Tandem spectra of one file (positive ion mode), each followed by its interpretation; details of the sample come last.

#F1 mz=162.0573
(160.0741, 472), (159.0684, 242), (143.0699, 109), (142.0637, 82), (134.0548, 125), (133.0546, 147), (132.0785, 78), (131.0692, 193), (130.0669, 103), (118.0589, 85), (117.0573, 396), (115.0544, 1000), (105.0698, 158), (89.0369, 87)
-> No formula scored well. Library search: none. Observed at 24 s.

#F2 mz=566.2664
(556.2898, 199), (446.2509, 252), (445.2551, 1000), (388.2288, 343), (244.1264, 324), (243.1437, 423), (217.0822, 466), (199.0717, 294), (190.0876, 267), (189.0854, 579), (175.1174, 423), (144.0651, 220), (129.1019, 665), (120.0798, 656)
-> By mass alone: 144.0651 C6H10NO3+, 120.0798 C8H10N+. Often a marker: 120.0798 (phenylalanine immonium); isomers are possible. No formula scored well. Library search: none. Observed at 177 s.

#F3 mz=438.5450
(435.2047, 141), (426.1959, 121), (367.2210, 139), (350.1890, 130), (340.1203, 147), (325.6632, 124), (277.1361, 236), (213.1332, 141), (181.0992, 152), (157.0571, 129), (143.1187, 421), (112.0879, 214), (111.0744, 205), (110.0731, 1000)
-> No formula scored well. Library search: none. Observed at 192 s.

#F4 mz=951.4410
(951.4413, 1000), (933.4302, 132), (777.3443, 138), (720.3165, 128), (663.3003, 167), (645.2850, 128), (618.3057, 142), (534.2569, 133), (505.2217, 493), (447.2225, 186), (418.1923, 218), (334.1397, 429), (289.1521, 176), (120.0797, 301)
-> Precursor loses H2O to 933.4302. By mass alone: 120.0797 C8H10N+. Often a marker: 120.0797 (phenylalanine immonium); isomers are possible. No formula scored well. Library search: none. Observed at 198 s.

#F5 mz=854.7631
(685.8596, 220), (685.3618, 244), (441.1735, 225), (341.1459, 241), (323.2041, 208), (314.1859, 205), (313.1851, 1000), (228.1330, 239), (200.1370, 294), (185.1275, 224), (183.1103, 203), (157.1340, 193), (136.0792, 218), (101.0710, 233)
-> By mass alone: 157.1340 C8H17N2O+, 101.0710 C4H9N2O+. No formula scored well. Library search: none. Observed at 200 s.

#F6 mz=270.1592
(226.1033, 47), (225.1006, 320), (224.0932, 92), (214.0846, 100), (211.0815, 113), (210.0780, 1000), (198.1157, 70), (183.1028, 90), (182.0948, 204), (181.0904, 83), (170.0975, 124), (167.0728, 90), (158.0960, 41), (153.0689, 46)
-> C16H20N3O+; most likely C16H19N3O as [M+H]+. No structure assigned. Observed at 203 s.
Peak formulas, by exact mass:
- 225.1006: C14H13N2O+ loss of C2H7N
- 210.0780: C13H10N2O+•
- 182.0948: C13H12N+ loss of C3H8N2O
- 158.0960: C11H12N+
- 153.0689: C12H9+

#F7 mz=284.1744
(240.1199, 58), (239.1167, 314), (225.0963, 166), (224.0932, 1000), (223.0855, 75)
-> Likely Atglistatin, CN(C)C(=O)Nc1cccc(-c2ccc(N(C)C)cc2)c1 (C17H21N3O, [M+H]+). Likely class: Benzene and substituted derivatives. Observed at 218 s.
Candidates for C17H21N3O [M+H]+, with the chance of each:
- Atglistatin, CN(C)C(=O)Nc1cccc(-c2ccc(N(C)C)cc2)c1, p=85%
- 3-[4-[4-(dimethylamino)phenyl]phenyl]-1,1-dimethylurea, CN(C)C(=O)Nc1ccc(-c2ccc(N(C)C)cc2)cc1, p=3%
- not listed, p=12%
Peak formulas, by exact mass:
- 239.1167: C15H15N2O+ loss of C2H7N
- 224.0932: C14H12N2O+•

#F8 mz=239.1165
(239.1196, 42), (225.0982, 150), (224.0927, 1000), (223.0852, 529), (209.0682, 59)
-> Ranked ion formulas (unconfirmed): C15H15N2O+ (49% of fragment height). Top candidate: [M+H]+ of C15H14N2O. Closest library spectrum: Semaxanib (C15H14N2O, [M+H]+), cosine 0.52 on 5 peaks; too weak to name it. Observed at 220 s.

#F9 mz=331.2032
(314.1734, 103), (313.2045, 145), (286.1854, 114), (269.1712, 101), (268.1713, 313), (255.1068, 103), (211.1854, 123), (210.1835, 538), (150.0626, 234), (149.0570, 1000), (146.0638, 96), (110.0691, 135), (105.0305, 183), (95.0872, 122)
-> No formula scored well. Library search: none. Observed at 243 s.

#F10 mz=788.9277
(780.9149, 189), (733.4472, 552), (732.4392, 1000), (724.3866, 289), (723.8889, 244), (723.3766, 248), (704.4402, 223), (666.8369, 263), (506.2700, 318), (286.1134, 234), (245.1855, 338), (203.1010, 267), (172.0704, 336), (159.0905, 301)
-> By mass alone: 172.0704 C6H10N3O3+, 159.0905 C10H11N2+. Often a marker: 159.0905 (tryptophan immonium); isomers are possible. No formula scored well. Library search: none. Observed at 256 s.

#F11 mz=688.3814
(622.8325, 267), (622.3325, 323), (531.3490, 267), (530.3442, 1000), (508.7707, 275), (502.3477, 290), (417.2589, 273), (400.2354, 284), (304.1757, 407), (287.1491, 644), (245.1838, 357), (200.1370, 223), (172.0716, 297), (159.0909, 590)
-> By mass alone: 159.0909 C10H11N2+. Often a marker: 159.0909 (tryptophan immonium); isomers are possible. No formula scored well. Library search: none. Observed at 257 s.

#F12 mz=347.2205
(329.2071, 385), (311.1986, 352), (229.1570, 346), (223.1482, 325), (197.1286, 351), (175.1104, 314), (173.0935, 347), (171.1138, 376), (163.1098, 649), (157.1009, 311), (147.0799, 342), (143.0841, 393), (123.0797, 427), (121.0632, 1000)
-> C21H31O4+; most likely C21H30O4 as [M+H]+. No structure assigned. Some main peaks are unassigned, so the spectrum may be mixed. Observed at 274 s.

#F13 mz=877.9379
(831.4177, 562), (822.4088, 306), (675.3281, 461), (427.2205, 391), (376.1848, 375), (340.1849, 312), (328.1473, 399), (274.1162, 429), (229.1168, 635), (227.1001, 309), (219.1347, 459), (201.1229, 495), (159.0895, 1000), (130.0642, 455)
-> By mass alone: 130.0642 C9H8N+. Often a marker: 130.0642 (indole methylene); isomers are possible. No formula scored well. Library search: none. Observed at 286 s.

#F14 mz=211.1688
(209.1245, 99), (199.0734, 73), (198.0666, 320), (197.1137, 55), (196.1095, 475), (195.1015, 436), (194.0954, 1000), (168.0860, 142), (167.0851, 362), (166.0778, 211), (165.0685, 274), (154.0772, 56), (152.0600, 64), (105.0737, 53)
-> Tentative composition C13H23O2+. Some main peaks are unassigned, so the spectrum may be mixed. Observed at 301 s.

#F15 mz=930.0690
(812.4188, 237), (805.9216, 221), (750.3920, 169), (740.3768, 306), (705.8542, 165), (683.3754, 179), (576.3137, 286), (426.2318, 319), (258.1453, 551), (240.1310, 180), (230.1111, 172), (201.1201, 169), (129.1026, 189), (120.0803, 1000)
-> By mass alone: 129.1026 C6H13N2O+, 120.0803 C8H10N+. Often a marker: 120.0803 (phenylalanine immonium); isomers are possible. No formula scored well. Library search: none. Observed at 304 s.

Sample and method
Organism: Mus musculus
Acquired on: impact
Study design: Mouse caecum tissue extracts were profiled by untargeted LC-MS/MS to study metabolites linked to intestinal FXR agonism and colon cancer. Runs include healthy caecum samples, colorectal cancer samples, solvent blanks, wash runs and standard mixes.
Health: colorectal cancer
Extract: methanol-water (1:1)
Material: caecum tissue
Method: C18 RP-UHPLC, Bruker Maxis Impact, positive ESI
Study: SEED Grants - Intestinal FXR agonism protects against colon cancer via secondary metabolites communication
Tags: SEED Grants, Mouse, GNPS, Metabolomics
